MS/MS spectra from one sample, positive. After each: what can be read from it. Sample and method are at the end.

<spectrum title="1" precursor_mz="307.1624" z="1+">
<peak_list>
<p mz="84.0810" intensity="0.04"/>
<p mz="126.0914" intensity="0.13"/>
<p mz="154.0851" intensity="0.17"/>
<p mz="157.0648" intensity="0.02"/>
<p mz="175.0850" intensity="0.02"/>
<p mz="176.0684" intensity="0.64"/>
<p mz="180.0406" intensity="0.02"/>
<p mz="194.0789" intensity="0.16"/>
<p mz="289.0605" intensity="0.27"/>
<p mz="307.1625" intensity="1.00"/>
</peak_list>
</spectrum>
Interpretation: Best ion formula, uncertain: C14H24N2NaO4+. (p = 0.51). RT = 3.0 min.
Annotated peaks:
  84.0810 C5H10N+
  126.0914 C7H12NO+ (C7H12NNaO3 lost)
  176.0684 C8H11NNaO2+ (C6H13NO2 lost)
  194.0789 C8H13NNaO3+ (C6H11NO lost)
  307.1625 C14H24N2NaO4+ precursor

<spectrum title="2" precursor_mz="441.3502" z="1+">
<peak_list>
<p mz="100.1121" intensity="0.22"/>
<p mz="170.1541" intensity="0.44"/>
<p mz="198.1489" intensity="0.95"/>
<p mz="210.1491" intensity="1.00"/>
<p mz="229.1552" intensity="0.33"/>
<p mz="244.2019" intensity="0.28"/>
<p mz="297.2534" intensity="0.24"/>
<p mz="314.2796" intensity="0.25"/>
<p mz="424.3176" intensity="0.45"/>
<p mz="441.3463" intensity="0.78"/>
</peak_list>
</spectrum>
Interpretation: Low-mass fragments fit 100.1121 C6H14N+. Formula: undetermined. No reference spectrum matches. RT = 3.1 min

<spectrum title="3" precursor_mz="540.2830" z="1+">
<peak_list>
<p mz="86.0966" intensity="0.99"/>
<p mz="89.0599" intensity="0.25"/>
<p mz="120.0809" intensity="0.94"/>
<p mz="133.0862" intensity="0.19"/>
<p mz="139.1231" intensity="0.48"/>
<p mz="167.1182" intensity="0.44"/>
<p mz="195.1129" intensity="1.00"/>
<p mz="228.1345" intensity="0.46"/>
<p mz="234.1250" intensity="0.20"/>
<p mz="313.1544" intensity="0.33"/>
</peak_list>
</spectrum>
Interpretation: Best ion formula, uncertain: C28H38N5O6+. (p = 0.58). RT = 3.1 min.
Annotated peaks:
  86.0966 C5H12N+
  120.0809 C8H10N+
  139.1231 C8H15N2+
  167.1182 C9H15N2O+
  195.1129 C10H15N2O2+
  228.1345 C10H18N3O3+
  313.1544 C18H21N2O3+

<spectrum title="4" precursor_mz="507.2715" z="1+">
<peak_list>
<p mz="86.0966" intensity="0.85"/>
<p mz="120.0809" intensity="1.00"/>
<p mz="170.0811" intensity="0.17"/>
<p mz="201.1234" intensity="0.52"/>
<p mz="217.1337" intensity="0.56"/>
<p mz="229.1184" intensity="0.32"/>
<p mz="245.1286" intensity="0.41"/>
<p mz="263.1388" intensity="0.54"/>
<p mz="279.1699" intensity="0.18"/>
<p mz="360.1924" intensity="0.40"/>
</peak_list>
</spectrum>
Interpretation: Low-mass fragments fit 120.0809 C8H10N+, 86.0966 C5H12N+. Formula candidates: C26H39N2O8+ 0.12. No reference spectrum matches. RT = 3.1 min

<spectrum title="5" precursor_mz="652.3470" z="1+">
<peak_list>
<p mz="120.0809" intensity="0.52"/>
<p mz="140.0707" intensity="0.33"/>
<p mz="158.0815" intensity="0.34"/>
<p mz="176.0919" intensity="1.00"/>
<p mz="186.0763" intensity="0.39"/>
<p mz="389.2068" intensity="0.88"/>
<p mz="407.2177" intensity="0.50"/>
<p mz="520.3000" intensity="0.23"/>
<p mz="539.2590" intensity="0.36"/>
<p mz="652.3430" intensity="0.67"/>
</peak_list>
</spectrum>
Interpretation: Low-mass fragments fit 158.0815 C7H12NO3+, 120.0809 C8H10N+. Formula: undetermined. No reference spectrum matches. RT = 3.1 min

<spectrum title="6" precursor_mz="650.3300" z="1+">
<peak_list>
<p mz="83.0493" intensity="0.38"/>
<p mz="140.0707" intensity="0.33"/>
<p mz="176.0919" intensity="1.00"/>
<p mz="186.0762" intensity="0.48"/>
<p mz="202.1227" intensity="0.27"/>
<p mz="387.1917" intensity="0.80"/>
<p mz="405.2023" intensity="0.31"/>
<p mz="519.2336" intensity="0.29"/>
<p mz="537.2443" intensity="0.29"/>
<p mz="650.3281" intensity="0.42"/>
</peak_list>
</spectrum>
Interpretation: Formula: undetermined. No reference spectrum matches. RT = 3.1 min

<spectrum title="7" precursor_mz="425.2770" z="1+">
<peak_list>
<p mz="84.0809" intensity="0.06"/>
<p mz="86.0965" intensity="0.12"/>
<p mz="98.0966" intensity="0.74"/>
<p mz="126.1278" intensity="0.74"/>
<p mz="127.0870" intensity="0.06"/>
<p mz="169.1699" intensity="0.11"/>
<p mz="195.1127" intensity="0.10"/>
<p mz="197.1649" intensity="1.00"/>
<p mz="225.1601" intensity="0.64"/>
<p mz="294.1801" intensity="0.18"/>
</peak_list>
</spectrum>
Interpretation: Low-mass fragments fit 169.1699 C10H21N2+, 127.0870 C6H11N2O+, 126.1278 C8H16N+, 98.0966 C6H12N+, 86.0965 C5H12N+, 84.0809 C5H10N+. Formula candidates: C21H37N4O5+ 0.11. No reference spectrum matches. RT = 3.1 min

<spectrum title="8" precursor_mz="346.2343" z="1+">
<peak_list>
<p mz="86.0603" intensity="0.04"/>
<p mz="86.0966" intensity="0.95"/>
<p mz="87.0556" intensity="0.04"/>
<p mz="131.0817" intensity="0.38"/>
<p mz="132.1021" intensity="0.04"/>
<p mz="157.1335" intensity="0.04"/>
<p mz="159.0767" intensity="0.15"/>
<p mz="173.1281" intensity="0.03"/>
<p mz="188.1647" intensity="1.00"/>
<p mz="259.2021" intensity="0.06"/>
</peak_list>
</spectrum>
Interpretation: Best ion formula, uncertain: C16H32N3O5+. (p = 0.68). RT = 3.1 min.
Possible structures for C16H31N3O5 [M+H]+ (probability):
  Leu-Thr-Ile, CCC(C)C(NC(=O)C(NC(=O)C(N)CC(C)C)C(C)O)C(=O)O (0.06)
  Leu-Thr-Leu, CC(C)CC(N)C(=O)NC(C(=O)NC(CC(C)C)C(=O)O)C(C)O (0.05)
  Ile-Ile-Thr, CCC(C)C(N)C(=O)NC(C(=O)NC(C(=O)O)C(C)O)C(C)CC (0.05)
  Ile-Thr-Ile, CCC(C)C(N)C(=O)NC(C(=O)NC(C(=O)O)C(C)CC)C(C)O (0.04)
  other (0.80)
Annotated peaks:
  86.0966 C5H12N+
  87.0556 C3H7N2O+
  131.0817 C5H11N2O2+
  132.1021 C6H14NO2+
  157.1335 C8H17N2O+ (C8H15NO4 lost)
  159.0767 C6H11N2O3+ (C10H21NO2 lost)
  188.1647 C10H22NO2+ (C6H10N2O3 lost)
  259.2021 C13H27N2O3+ (C3H5NO2 lost)

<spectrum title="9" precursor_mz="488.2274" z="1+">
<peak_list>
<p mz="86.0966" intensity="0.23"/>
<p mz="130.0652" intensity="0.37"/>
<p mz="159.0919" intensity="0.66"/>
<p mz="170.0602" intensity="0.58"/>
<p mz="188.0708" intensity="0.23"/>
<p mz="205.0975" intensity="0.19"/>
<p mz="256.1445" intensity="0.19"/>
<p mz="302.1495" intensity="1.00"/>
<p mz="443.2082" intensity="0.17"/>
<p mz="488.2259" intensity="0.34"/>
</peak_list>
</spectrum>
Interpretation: [M+H]+ of C27H29N5O4; probably NC(Cc1c[nH]c2ccccc12)C(=O)N1CCCC1C(=O)NC(Cc1c[nH]c2ccccc12)C(=O)O or a near isomer. (p = 0.71). RT = 3.1 min.
Possible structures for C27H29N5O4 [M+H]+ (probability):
  NC(Cc1c[nH]c2ccccc12)C(=O)N1CCCC1C(=O)NC(Cc1c[nH]c2ccccc12)C(=O)O (0.71)
  other (0.29)
Annotated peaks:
  86.0966 C5H12N+
  130.0652 C9H8N+
  159.0919 C10H11N2+
  170.0602 C11H8NO+
  188.0708 C11H10NO2+
  205.0975 C11H13N2O2+
  256.1445 C15H18N3O+
  302.1495 C16H20N3O3+ (C11H10N2O lost)
  443.2082 C26H27N4O3+ (CH3NO lost)
  488.2259 C27H30N5O4+ precursor

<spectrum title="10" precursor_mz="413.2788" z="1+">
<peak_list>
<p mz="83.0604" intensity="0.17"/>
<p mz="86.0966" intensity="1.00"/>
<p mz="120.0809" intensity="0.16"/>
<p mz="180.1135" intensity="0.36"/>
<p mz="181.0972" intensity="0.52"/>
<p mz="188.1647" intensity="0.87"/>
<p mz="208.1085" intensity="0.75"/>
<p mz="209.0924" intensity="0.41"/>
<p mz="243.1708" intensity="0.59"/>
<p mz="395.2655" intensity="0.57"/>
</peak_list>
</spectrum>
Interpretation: Low-mass fragments fit 120.0809 C8H10N+, 86.0966 C5H12N+, 83.0604 C4H7N2+. Formula: undetermined. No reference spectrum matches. RT = 3.1 min

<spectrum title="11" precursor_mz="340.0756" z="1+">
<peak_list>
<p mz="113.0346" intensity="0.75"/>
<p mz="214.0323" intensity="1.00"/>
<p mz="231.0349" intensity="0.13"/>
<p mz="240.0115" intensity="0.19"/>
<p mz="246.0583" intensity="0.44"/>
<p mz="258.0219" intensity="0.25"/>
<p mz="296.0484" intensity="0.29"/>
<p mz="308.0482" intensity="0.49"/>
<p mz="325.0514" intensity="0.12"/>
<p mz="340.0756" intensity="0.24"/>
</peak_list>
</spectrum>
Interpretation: Likely formula C17H13N3O3S ([M+H]+, ion C17H14N3O3S+). (p = 0.82). RT = 3.1 min.
Annotated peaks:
  113.0346 C4H5N2O2+
  214.0323 C12H8NOS+ (C5H6N2O2 lost)
  231.0349 C12H9NO2S+•
  246.0583 C13H12NO2S+ (C4H2N2O lost)
  258.0219 C13H8NO3S+ (C4H6N2 lost)
  296.0484 C15H10N3O2S+ (C2H4O lost)
  308.0482 C16H10N3O2S+ (CH4O lost)
  325.0514 C16H11N3O3S+•
  340.0756 C17H14N3O3S+ precursor

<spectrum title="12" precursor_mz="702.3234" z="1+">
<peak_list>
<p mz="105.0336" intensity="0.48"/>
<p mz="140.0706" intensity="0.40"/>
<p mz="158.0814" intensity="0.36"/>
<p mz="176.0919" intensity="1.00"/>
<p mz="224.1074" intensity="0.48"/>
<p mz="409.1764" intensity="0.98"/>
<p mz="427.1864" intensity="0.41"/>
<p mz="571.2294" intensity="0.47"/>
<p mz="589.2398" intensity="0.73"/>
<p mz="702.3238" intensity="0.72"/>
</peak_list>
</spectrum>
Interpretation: Formula: undetermined. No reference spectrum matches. RT = 3.2 min

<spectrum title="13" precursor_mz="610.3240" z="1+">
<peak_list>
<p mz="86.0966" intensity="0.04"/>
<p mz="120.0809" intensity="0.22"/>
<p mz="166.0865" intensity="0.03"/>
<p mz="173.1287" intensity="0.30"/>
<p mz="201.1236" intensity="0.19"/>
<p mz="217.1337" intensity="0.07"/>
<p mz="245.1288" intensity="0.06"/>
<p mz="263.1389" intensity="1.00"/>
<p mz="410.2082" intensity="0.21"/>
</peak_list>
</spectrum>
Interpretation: Likely formula C32H43N5O7 ([M+H]+, ion C32H44N5O7+). (p = 0.72). RT = 3.2 min.
Possible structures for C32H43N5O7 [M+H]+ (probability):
  CC(C)C(NC(=O)C(N)C(C)O)C(=O)NC(Cc1ccccc1)C(=O)N1CCCC1C(=O)NC(Cc1ccccc1)C(=O)O (in silico) (0.13)
  CC(C)CC(N)C(=O)NC(CO)C(=O)NC(Cc1ccccc1)C(=O)N1CCCC1C(=O)NC(Cc1ccccc1)C(=O)O (in silico) (0.05)
  other (0.82)
Annotated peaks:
  86.0966 C5H12N+
  120.0809 C8H10N+
  173.1287 C8H17N2O2+
  201.1236 C9H17N2O3+
  217.1337 C13H17N2O+
  245.1288 C14H17N2O2+
  263.1389 C14H19N2O3+
  410.2082 C23H28N3O4+

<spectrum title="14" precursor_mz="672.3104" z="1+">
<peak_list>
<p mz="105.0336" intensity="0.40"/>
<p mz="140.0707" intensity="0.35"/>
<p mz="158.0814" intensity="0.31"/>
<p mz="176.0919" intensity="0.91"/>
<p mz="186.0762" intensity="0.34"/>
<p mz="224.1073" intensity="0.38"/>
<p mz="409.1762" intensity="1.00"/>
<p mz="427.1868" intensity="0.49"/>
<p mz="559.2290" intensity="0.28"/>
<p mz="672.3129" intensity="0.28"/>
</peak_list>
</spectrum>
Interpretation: Formula: undetermined. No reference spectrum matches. RT = 3.2 min

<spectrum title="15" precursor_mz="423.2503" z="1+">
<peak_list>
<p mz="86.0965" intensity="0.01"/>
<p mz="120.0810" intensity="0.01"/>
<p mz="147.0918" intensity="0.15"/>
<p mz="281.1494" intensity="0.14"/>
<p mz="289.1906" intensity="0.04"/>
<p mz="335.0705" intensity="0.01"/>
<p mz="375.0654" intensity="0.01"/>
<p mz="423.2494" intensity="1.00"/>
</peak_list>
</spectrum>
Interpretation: Low-mass fragments fit 147.0918 C9H11N2+, 120.0810 C8H10N+. Formula candidates: C22H35N2O6+ 0.14. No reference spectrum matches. RT = 3.2 min

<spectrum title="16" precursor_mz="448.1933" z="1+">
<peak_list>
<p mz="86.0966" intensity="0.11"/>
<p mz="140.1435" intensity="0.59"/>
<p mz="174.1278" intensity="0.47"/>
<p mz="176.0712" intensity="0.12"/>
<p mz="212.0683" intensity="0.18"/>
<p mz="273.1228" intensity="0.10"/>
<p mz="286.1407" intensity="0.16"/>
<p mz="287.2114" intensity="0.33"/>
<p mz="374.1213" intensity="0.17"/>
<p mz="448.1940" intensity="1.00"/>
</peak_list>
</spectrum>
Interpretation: Mass differences fit C6H10O5 to 286.1407. Low-mass fragments fit 174.1278 C12H16N+, 140.1435 C9H18N+, 86.0966 C5H12N+. Formula: undetermined. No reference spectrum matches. RT = 3.2 min

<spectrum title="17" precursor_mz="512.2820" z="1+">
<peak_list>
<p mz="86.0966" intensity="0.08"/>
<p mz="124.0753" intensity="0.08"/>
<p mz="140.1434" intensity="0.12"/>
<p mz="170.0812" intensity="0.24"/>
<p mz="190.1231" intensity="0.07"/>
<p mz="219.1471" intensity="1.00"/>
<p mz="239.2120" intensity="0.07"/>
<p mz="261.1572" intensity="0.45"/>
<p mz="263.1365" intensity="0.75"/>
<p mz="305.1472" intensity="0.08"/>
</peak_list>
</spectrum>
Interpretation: Low-mass fragments fit 140.1434 C9H18N+, 86.0966 C5H12N+. Formula: undetermined. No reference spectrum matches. RT = 3.3 min

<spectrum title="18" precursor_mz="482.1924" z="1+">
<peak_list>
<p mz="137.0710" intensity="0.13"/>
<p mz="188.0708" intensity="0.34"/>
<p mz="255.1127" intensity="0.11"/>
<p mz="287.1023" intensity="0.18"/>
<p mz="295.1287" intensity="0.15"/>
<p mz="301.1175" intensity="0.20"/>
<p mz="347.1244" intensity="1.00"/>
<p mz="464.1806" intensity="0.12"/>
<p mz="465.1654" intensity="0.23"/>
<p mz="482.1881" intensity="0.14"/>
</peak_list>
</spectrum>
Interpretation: Likely formula C25H27N3O7 ([M+H]+, ion C25H28N3O7+). (p = 0.84). RT = 3.3 min.
Annotated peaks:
  137.0710 C7H9N2O+
  188.0708 C11H10NO2+
  255.1127 C15H15N2O2+
  287.1023 C15H15N2O4+ (C10H13NO3 lost)
  295.1287 C14H19N2O5+ (C11H9NO2 lost)
  301.1175 C16H17N2O4+ (C9H11NO3 lost)
  347.1244 C17H19N2O6+ (C8H9NO lost)
  464.1806 C25H26N3O6+ (H2O lost)
  465.1654 C25H25N2O7+ (NH3 lost)
  482.1881 C25H28N3O7+ precursor

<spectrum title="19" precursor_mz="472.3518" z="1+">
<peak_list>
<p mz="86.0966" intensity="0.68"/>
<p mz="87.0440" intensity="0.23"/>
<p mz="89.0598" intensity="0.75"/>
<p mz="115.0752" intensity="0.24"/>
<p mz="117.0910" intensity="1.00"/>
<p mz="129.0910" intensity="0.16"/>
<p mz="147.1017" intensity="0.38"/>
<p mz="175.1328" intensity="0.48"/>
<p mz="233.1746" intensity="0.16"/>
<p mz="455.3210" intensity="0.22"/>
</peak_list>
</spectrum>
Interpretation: Low-mass fragments fit 89.0598 C4H9O2+, 87.0440 C4H7O2+, 86.0966 C5H12N+. Formula: undetermined. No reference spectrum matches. RT = 3.3 min

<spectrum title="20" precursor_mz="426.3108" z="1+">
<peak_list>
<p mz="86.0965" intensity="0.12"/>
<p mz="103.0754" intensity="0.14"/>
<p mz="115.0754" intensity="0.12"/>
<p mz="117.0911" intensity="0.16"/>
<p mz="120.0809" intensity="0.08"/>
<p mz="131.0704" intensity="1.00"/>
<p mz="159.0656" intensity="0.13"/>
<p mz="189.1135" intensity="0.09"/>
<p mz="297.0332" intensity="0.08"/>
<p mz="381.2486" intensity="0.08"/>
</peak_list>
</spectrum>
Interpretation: Low-mass fragments fit 120.0809 C8H10N+, 86.0965 C5H12N+. Formula: undetermined. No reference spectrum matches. RT = 3.3 min

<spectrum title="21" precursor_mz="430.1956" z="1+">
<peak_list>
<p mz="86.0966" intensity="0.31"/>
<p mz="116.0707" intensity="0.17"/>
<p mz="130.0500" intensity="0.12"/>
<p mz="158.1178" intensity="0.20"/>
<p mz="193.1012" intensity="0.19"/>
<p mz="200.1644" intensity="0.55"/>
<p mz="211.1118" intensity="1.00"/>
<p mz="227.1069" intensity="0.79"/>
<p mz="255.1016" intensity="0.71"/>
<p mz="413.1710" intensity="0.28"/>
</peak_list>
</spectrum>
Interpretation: Low-mass fragments fit 130.0500 C5H8NO3+, 116.0707 C5H10NO2+, 86.0966 C5H12N+. Formula candidates: C20H29N3NaO6+ 0.30; C22H28N3O6+ 0.21. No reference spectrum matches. RT = 3.3 min

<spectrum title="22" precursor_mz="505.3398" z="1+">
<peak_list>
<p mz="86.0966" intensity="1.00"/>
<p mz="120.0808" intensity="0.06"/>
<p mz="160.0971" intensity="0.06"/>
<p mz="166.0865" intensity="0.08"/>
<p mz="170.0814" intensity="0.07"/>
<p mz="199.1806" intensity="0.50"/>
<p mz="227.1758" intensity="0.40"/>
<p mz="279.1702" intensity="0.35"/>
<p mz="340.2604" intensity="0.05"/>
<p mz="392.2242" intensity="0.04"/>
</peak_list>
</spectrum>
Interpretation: Tentatively CC(C)CC(N)C(=O)NC(CC(C)C)C(=O)NC(CC(C)C)C(=O)NC(Cc1ccccc1)C(=O)O or a related isomer (C27H44N4O5, [M+H]+). (p = 0.52). RT = 3.3 min.
Possible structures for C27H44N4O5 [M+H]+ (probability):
  CC(C)CC(N)C(=O)NC(CC(C)C)C(=O)NC(CC(C)C)C(=O)NC(Cc1ccccc1)C(=O)O (0.15)
  CCC(C)C(N)C(=O)NC(C(=O)NC(C(=O)NC(Cc1ccccc1)C(=O)O)C(C)CC)C(C)CC (0.06)
  other (0.79)
Annotated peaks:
  86.0966 C5H12N+
  120.0808 C8H10N+
  160.0971 C7H14NO3+
  166.0865 C9H12NO2+
  170.0814 C8H12NO3+
  199.1806 C11H23N2O+
  227.1758 C12H23N2O2+
  279.1702 C15H23N2O3+
  340.2604 C18H34N3O3+ (C9H11NO2 lost)

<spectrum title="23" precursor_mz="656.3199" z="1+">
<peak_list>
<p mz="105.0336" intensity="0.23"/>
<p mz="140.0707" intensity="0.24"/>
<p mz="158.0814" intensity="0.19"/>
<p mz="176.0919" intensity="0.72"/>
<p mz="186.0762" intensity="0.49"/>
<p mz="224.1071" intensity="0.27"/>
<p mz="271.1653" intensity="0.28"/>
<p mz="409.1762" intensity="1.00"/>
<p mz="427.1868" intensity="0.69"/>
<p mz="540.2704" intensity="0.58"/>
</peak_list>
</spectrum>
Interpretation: Formula: undetermined. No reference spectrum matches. RT = 3.4 min

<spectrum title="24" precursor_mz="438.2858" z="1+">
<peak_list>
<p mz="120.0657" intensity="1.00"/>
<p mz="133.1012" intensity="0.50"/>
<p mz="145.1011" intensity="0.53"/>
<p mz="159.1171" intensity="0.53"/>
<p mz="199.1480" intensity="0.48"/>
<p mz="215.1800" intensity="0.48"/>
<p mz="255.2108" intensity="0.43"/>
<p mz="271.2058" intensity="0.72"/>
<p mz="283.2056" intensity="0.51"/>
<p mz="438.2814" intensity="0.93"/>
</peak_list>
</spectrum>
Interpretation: Formula candidates: C24H40NO6+ 0.77. Under C24H40NO6+: fragments: 271.2058 C19H27O+, 255.2108 C19H27+, 215.1800 C16H23+, 199.1480 C15H19+, 159.1171 C12H15+, 145.1011 C11H13+, 133.1012 C10H13+. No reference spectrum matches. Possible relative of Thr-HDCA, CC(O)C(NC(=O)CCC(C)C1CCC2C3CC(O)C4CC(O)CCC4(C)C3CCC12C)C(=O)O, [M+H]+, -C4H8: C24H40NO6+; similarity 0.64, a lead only. RT = 3.4 min

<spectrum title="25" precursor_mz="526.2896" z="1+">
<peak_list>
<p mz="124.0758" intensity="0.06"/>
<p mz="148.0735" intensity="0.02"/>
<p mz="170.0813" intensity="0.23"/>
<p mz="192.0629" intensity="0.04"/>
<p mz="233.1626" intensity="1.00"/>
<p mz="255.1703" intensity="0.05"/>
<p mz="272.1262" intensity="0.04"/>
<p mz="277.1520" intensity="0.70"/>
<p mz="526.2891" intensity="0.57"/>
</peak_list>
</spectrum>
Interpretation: Best ion formula, uncertain: C27H41N3NaO6+. (p = 0.81). RT = 3.4 min.
Annotated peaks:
  124.0758 C7H10NO+
  170.0813 C8H12NO3+
  233.1626 C12H22N2NaO+
  255.1703 C13H23N2O3+
  272.1262 C14H19NNaO3+
  277.1520 C13H22N2NaO3+
  526.2891 C27H41N3NaO6+ precursor

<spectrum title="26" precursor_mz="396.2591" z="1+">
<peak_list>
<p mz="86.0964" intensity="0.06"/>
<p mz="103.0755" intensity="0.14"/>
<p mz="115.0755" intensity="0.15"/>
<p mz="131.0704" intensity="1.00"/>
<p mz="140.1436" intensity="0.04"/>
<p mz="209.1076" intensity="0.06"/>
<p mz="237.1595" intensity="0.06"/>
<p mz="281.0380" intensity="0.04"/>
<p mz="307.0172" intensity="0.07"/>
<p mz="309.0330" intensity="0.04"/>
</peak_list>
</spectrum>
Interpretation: Best ion formula, uncertain: C18H38NO8+. (p = 0.65). RT = 3.4 min.
Annotated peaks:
  103.0755 C5H11O2+
  115.0755 C6H11O2+
  131.0704 C6H11O3+

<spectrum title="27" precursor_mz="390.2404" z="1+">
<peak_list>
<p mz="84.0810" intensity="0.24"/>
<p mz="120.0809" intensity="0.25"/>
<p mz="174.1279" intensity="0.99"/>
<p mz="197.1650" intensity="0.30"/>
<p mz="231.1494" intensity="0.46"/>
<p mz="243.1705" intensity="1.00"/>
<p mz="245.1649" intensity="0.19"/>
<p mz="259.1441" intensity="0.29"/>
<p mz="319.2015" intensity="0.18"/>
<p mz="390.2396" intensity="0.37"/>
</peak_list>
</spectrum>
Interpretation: Low-mass fragments fit 174.1279 C12H16N+, 120.0809 C8H10N+, 84.0810 C5H10N+. Formula: undetermined. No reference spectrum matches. RT = 3.4 min

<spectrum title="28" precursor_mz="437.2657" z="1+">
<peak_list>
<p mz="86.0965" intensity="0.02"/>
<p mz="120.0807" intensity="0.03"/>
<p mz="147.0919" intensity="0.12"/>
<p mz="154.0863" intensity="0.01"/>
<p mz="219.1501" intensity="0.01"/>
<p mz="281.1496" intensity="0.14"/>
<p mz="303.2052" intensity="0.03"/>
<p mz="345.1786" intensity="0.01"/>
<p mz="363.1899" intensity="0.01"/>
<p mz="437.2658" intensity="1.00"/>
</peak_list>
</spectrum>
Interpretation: Low-mass fragments fit 147.0919 C9H11N2+, 120.0807 C8H10N+, 86.0965 C5H12N+. Formula candidates: C23H37N2O6+ 0.16. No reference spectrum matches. RT = 3.4 min

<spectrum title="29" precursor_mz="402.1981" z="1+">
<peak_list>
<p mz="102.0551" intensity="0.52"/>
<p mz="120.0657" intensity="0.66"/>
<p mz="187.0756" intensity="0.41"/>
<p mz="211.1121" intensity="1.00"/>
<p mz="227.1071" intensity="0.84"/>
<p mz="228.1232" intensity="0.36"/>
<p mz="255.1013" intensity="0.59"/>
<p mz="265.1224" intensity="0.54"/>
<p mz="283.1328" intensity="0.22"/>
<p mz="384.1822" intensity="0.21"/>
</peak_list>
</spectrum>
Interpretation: Low-mass fragments fit 120.0657 C4H10NO3+, 102.0551 C4H8NO2+. Formula: undetermined. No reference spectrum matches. RT = 3.6 min

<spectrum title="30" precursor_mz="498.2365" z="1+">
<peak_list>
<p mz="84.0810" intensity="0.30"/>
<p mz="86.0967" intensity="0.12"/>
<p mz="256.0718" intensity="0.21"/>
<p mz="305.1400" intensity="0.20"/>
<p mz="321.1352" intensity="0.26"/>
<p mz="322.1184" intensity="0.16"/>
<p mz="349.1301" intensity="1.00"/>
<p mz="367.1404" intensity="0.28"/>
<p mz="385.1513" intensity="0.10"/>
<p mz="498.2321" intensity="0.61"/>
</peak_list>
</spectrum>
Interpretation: Low-mass fragments fit 86.0967 C5H12N+, 84.0810 C5H10N+. Formula: undetermined. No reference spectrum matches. RT = 3.6 min

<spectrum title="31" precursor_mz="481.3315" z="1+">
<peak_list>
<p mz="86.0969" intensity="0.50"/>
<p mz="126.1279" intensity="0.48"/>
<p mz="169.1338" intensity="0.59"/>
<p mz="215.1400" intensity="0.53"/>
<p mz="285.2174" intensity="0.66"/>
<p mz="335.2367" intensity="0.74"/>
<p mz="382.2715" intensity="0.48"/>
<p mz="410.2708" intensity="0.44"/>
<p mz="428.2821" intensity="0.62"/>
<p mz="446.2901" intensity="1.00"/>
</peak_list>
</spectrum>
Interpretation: Low-mass fragments fit 126.1279 C8H16N+, 86.0969 C5H12N+. Formula: undetermined. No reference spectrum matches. RT = 3.6 min

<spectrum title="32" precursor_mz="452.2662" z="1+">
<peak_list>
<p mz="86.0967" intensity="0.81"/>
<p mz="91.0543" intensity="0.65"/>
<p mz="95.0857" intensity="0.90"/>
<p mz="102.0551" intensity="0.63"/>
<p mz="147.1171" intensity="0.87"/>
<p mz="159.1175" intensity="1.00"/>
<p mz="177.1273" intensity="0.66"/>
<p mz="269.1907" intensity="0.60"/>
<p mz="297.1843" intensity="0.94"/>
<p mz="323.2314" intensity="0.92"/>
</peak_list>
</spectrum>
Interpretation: Low-mass fragments fit 159.1175 C12H15+, 147.1171 C11H15+, 102.0551 C4H8NO2+, 95.0857 C7H11+, 91.0543 C7H7+, 86.0967 C5H12N+. Formula: undetermined. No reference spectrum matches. RT = 3.7 min

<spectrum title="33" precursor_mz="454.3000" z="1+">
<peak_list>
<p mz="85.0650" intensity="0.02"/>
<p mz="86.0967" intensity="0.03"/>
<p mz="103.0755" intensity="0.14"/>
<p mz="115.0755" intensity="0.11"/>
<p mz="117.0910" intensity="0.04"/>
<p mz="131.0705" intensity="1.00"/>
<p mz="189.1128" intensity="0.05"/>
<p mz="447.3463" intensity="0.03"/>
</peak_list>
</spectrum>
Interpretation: Best ion formula, uncertain: C21H44NO9+. (p = 0.66). RT = 3.7 min.
Annotated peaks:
  103.0755 C5H11O2+
  115.0755 C6H11O2+
  117.0910 C6H13O2+
  131.0705 C6H11O3+
  189.1128 C9H17O4+

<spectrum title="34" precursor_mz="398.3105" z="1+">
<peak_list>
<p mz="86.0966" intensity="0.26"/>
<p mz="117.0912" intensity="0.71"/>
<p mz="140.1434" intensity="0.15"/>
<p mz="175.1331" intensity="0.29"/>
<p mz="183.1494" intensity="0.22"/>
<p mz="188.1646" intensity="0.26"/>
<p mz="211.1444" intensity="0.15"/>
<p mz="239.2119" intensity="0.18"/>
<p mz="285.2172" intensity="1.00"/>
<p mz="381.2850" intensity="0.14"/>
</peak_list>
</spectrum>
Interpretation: Mass differences fit NH3 to 381.2850. Low-mass fragments fit 140.1434 C9H18N+, 86.0966 C5H12N+. Formula: undetermined. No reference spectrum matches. RT = 3.7 min

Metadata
Organism: Amycolatopsis
Instrument: Q-Exactive
Study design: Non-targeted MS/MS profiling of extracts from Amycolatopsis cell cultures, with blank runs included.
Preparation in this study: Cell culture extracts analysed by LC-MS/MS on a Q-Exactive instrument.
Run details: method: Q-Exactive LC-MS/MS; material: cell culture extract
Dataset: Amycolatopsis Extracts
Accession: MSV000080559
